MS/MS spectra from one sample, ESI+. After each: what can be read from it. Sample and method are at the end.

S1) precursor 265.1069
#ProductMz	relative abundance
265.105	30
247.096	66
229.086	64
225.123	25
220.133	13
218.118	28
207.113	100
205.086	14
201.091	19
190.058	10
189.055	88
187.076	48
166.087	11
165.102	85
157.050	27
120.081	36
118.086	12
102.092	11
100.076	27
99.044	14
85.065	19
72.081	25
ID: Mass differences fit H2O to 247.096, 2 H2O to 229.086, C2H4O2 to 205.086, CH2O2 + H2O to 201.091. Fragments with one fitting formula: 157.050 C7H9O4+, 120.081 C8H10N+, 118.086 C5H12NO2+, 102.092 C5H12NO+, 100.076 C5H10NO+, 99.044 C5H7O2+, 85.065 C5H9O+, 72.081 C4H10N+. Possible markers: 120.081 (phenylalanine immonium). Formula: undetermined. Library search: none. Elutes at 2.7 min.

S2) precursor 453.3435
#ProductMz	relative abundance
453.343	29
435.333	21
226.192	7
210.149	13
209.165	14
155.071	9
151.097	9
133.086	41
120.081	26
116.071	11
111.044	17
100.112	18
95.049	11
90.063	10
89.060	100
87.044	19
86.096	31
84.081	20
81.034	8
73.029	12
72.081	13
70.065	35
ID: Tentative composition C24H45N4O4+. Elutes at 2.8 min.
Structure candidates for C24H44N4O4 [M+H]+, most likely first: O=C1CCCCC(=O)NCCCCCCNC(=O)CCCCC(=O)NCCCCCCN1 35%; O=C1CCCCCNC(=O)CCCCCNC(=O)CCCCCNC(=O)CCCCCN1 4%; CC(C)CC1NC(=O)C(CC(C)C)NC(=O)C(CC(C)C)NC(=O)C(CC(C)C)NC1=O 3%; O=C1CCCCCCC(=O)NCCCCNC(=O)CCCCCCC(=O)NCCCCN1 (in silico) 3%; something else 55%
Peak assignments: m/z 70.065 C4H8N+; m/z 72.081 C4H10N+; m/z 73.029 C3H5O2+; m/z 81.034 C5H5O+; m/z 84.081 C5H10N+; m/z 86.096 C5H12N+; m/z 87.044 C4H7O2+; m/z 95.049 C6H7O+; m/z 100.112 C6H14N+; m/z 111.044 C6H7O2+; m/z 116.071 C5H10NO2+; m/z 120.081 C8H10N+; m/z 151.097 C6H15O4+; m/z 155.071 C8H11O3+; m/z 209.165 C12H21N2O+; m/z 210.149 C12H20NO2+; m/z 226.192 C12H24N3O+; m/z 435.333 C24H43N4O3+; m/z 453.343 C24H45N4O4+ precursor

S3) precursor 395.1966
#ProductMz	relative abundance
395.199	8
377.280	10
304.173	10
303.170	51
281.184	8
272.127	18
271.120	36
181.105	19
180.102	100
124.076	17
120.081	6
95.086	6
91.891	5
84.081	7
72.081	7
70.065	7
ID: Tentative composition C23H27N2O4+. A better scan would help confirm this. Elutes at 3.0 min.
Peak assignments: m/z 70.065 C4H8N+; m/z 72.081 C4H10N+; m/z 84.081 C5H10N+; m/z 95.086 C7H11+; m/z 120.081 C8H10N+; m/z 124.076 C7H10NO+; m/z 180.102 C10H14NO2+; m/z 271.120 C16H17NO3+•; m/z 272.127 C16H18NO3+; m/z 303.170 C17H23N2O3+; m/z 395.199 C23H27N2O4+ precursor

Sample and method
Species: Homo sapiens
MS platform: Q Exactive
Study design: The design supports comparisons over treatment time and between disease groups.
Preparation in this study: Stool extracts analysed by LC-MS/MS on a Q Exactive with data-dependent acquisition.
Sample metadata: material: feces; clinical group: Crohn's disease; time: week 4
Data set: Untargeted Metabolomics Samples UCSD
Tags: untargeted metabolomics, LCMS
MassIVE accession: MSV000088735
